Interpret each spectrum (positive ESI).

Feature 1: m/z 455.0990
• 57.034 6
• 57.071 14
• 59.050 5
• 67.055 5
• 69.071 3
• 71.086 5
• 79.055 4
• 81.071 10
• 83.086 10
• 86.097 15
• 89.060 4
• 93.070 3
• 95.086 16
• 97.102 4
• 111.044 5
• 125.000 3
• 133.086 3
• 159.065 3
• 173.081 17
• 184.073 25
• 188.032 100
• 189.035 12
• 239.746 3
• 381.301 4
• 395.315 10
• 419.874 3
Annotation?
Fragments with one fitting formula: 95.086 C7H11+, 86.097 C5H12N+, 83.086 C6H11+, 81.071 C6H9+, 67.055 C5H7+, 59.050 C3H7O+, 57.071 C4H9+, 57.034 C3H5O+. No formula scored well. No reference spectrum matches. Retention time: 9.1 min.

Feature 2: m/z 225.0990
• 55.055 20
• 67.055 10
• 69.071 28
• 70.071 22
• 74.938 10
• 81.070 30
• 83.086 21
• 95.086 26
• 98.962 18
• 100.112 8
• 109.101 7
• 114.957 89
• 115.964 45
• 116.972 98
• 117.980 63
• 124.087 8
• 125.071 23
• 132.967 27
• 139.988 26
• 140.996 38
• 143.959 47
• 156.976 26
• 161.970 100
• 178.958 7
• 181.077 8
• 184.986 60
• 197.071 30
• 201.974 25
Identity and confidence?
Likely inorganic or metal-containing ion. A better scan would help confirm this. Confidence 0.78. Retention time: 9.1 min.

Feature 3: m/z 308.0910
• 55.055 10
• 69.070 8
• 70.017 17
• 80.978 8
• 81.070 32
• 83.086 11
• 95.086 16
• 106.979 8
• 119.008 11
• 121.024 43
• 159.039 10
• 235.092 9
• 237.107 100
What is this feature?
Ion formula probably C18H14NO4+. A better scan would help confirm this. Much of the strong signal is not assigned to this ion. Retention time: 9.1 min.

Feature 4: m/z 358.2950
• 55.055 47 <C4H7+>
• 57.071 45 <C4H9+>
• 67.055 28 <C5H7+>
• 69.070 75 <C5H9+>
• 70.074 21
• 71.086 28 <C5H11+>
• 79.055 17 <C6H7+>
• 81.070 41 <C6H9+>
• 82.074 15
• 83.086 50 <C6H11+>
• 84.089 22
• 93.070 29 <C7H9+>
• 95.086 38 <C7H11+>
• 96.089 15
• 97.065 17 <C6H9O+>
• 97.102 36 <C7H13+>
• 98.105 17
• 107.086 25 <C8H11+>
• 109.102 17 <C8H13+>
• 121.101 33 <C9H13+>
• 122.105 21
• 135.117 26 <C10H15+>
• 136.120 24
• 150.136 17
• 247.242 16 <C18H31+>
• 248.245 77
• 266.256 100
• 298.282 69
Identity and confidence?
Ion formula C20H40NO4+; adduct and structure open. A better scan would help confirm this. Confidence 0.91. Retention time: 9.1 min.

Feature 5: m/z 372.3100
• 52.988 5
• 55.055 6 <C4H7+>
• 57.071 25 <C4H9+>
• 69.070 7 <C5H9+>
• 71.086 5 <C5H11+>
• 73.029 7 <C3H5O2+>
• 86.097 9 <C5H12N+>
• 88.076 5 <C4H10NO+>
• 89.060 7
• 95.087 9 <C7H11+>
• 129.055 6 <C6H9O3+>
• 130.087 6 <C6H12NO2+>
• 133.085 5
• 140.080 6
• 184.073 24
• 230.021 5
• 283.263 100 <C18H35O2+ (C3H7NO2 lost)>
• 327.200 7
• 344.175 13
• 356.211 56
What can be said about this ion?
Ion formula probably C21H42NO4+. Confidence 0.72. Retention time: 9.1 min.

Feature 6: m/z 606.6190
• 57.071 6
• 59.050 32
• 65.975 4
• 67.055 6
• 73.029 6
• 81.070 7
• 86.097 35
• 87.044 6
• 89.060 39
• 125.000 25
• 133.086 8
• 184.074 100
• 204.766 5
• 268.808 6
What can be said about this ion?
Fragments with one fitting formula: 89.060 C4H9O2+, 87.044 C4H7O2+, 86.097 C5H12N+, 81.070 C6H9+, 73.029 C3H5O2+, 67.055 C5H7+, 59.050 C3H7O+, 57.071 C4H9+. No formula scored well. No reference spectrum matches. Retention time: 9.1 min.

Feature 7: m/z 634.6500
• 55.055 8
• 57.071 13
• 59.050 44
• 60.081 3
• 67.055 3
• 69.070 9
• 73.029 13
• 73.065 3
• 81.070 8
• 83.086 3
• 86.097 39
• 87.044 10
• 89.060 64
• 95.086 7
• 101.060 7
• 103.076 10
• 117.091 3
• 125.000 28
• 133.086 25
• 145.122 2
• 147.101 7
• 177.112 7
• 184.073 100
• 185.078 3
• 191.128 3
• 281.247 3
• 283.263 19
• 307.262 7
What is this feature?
Fragments with one fitting formula: 95.086 C7H11+, 89.060 C4H9O2+, 87.044 C4H7O2+, 86.097 C5H12N+, 81.070 C6H9+, 73.029 C3H5O2+, 69.070 C5H9+, 59.050 C3H7O+, 57.071 C4H9+, 55.055 C4H7+. No formula scored well. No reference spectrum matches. Retention time: 9.1 min.

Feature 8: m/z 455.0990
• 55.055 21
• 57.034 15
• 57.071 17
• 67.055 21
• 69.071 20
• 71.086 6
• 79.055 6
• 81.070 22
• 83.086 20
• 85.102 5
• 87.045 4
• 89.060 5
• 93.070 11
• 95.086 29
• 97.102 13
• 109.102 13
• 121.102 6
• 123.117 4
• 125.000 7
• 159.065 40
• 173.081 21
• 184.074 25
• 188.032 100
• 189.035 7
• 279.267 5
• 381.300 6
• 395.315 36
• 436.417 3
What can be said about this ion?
Fragments with one fitting formula: 121.102 C9H13+, 109.102 C8H13+, 97.102 C7H13+, 95.086 C7H11+, 93.070 C7H9+, 85.102 C6H13+, 83.086 C6H11+, 81.070 C6H9+, 79.055 C6H7+, 71.086 C5H11+, 69.071 C5H9+, 67.055 C5H7+, 57.071 C4H9+, 57.034 C3H5O+, 55.055 C4H7+. No formula scored well. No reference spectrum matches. Retention time: 9.1 min.

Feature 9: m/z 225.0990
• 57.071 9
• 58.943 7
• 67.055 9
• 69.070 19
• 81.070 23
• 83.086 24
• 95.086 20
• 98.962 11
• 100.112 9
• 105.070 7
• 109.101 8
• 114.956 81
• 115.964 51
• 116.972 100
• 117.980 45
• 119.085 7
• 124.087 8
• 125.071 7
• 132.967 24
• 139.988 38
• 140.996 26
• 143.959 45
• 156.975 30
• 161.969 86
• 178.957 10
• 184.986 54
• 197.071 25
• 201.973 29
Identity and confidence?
Likely inorganic or metal-containing ion. A better scan would help confirm this. Confidence 0.78. Retention time: 9.1 min.

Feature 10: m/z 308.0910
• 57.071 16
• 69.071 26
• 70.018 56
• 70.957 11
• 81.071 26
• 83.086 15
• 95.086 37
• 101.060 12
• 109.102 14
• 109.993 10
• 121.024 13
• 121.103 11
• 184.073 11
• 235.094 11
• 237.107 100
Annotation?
Ion formula probably C18H14NO4+. A better scan would help confirm this. Retention time: 9.1 min.

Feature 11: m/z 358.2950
• 55.055 47 <C4H7+>
• 57.071 42 <C4H9+>
• 67.055 28 <C5H7+>
• 69.070 62 <C5H9+>
• 70.074 20
• 71.086 19 <C5H11+>
• 79.055 16 <C6H7+>
• 81.070 42 <C6H9+>
• 82.074 17
• 83.086 46 <C6H11+>
• 84.089 19
• 93.070 29 <C7H9+>
• 95.086 39 <C7H11+>
• 96.089 18
• 97.065 20 <C6H9O+>
• 97.102 33 <C7H13+>
• 98.105 18
• 107.086 22 <C8H11+>
• 109.102 20 <C8H13+>
• 121.101 29 <C9H13+>
• 122.105 26
• 135.117 26 <C10H15+>
• 136.120 26
• 248.245 74
• 265.253 16 <C18H33O+ (C2H7NO3 lost)>
• 266.256 100
• 298.282 68
• 342.196 20
What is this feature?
Ion formula C20H40NO4+; adduct and structure open. A better scan would help confirm this. Confidence 0.90. Retention time: 9.1 min.

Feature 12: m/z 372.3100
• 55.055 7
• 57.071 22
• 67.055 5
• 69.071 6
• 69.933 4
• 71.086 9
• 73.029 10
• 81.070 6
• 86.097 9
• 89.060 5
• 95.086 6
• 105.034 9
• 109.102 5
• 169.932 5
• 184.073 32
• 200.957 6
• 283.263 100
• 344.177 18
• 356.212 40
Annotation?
Fragments with one fitting formula: 109.102 C8H13+, 95.086 C7H11+, 89.060 C4H9O2+, 86.097 C5H12N+, 81.070 C6H9+, 73.029 C3H5O2+, 71.086 C5H11+, 69.071 C5H9+, 57.071 C4H9+, 55.055 C4H7+. No formula scored well. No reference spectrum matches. Retention time: 9.1 min.

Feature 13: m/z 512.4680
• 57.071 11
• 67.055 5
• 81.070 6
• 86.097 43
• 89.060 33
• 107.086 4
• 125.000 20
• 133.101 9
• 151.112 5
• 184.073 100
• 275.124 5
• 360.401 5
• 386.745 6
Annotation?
Fragments with one fitting formula: 89.060 C4H9O2+, 86.097 C5H12N+, 81.070 C6H9+, 57.071 C4H9+. No formula scored well. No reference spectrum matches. Retention time: 9.1 min.

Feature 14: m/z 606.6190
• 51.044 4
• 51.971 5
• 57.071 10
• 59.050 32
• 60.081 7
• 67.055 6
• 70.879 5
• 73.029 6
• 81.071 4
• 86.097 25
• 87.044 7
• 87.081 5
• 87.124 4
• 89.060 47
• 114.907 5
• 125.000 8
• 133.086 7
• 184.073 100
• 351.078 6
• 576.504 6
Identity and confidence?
Fragments with one fitting formula: 89.060 C4H9O2+, 87.044 C4H7O2+, 86.097 C5H12N+, 73.029 C3H5O2+, 67.055 C5H7+, 60.081 C3H10N+, 59.050 C3H7O+, 57.071 C4H9+. No formula scored well. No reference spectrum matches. Retention time: 9.1 min.

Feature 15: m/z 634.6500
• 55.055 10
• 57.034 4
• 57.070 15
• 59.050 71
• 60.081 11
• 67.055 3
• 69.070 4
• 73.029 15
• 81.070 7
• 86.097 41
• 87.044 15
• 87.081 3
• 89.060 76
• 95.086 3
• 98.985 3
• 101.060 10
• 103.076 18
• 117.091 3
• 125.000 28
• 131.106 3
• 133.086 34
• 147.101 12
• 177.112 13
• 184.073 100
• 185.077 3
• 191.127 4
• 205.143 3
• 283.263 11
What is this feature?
Fragments with one fitting formula: 89.060 C4H9O2+, 87.044 C4H7O2+, 86.097 C5H12N+, 81.070 C6H9+, 73.029 C3H5O2+, 60.081 C3H10N+, 59.050 C3H7O+, 57.070 C4H9+, 55.055 C4H7+. No formula scored well. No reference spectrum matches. Retention time: 9.1 min.

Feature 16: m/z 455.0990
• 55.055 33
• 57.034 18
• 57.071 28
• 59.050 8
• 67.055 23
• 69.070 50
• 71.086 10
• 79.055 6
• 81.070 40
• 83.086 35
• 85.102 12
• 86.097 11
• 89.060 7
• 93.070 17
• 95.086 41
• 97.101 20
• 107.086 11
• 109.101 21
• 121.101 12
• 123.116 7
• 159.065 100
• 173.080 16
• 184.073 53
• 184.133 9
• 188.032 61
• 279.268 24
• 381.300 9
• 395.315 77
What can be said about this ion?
Fragments with one fitting formula: 109.101 C8H13+, 107.086 C8H11+, 97.101 C7H13+, 95.086 C7H11+, 93.070 C7H9+, 89.060 C4H9O2+, 86.097 C5H12N+, 85.102 C6H13+, 83.086 C6H11+, 81.070 C6H9+, 79.055 C6H7+, 71.086 C5H11+, 69.070 C5H9+, 67.055 C5H7+, 59.050 C3H7O+, 57.071 C4H9+, 57.034 C3H5O+, 55.055 C4H7+. No formula scored well. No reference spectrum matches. Retention time: 9.1 min.

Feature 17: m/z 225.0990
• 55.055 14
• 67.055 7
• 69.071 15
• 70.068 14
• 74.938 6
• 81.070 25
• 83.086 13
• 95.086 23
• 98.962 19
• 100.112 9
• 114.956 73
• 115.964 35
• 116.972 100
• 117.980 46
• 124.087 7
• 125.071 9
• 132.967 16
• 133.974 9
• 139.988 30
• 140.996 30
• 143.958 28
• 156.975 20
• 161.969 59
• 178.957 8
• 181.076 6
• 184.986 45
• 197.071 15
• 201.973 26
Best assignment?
Likely inorganic or metal-containing ion. A better scan would help confirm this. Confidence 0.78. Retention time: 9.1 min.

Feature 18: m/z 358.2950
• 55.055 38 <C4H7+>
• 57.071 42 <C4H9+>
• 67.055 35 <C5H7+>
• 69.071 66 <C5H9+>
• 70.074 24
• 71.086 24 <C5H11+>
• 81.070 55 <C6H9+>
• 82.074 19
• 83.086 46 <C6H11+>
• 93.070 30 <C7H9+>
• 95.086 40 <C7H11+>
• 96.089 24
• 97.065 20 <C6H9O+>
• 97.102 33 <C7H13+>
• 107.086 24 <C8H11+>
• 109.101 21 <C8H13+>
• 121.101 35 <C9H13+>
• 122.104 22
• 135.117 25 <C10H15+>
• 136.120 22
• 149.133 21 <C11H17+>
• 150.136 19
• 184.073 22
• 248.245 68
• 265.252 20 <C18H33O+ (C2H7NO3 lost)>
• 266.255 100
• 298.282 62
• 342.196 46
Best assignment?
Ion formula C20H40NO4+; adduct and structure open. A better scan would help confirm this. Confidence 0.92. Retention time: 9.1 min.

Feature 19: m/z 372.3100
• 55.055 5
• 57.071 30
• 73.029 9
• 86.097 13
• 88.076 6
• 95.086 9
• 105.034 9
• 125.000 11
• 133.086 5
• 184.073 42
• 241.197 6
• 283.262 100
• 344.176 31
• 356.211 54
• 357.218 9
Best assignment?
Fragments with one fitting formula: 95.086 C7H11+, 88.076 C4H10NO+, 86.097 C5H12N+, 73.029 C3H5O2+, 57.071 C4H9+, 55.055 C4H7+. No formula scored well. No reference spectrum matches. Retention time: 9.1 min.

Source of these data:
Organism: Papio
Instrument: Q Exactive
Study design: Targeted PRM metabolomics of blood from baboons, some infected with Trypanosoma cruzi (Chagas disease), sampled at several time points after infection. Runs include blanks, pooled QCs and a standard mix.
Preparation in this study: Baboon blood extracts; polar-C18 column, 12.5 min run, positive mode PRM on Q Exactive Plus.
Material: blood
Method: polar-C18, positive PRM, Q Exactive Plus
Project: Massive UTEP BB Pos PRM 04192019
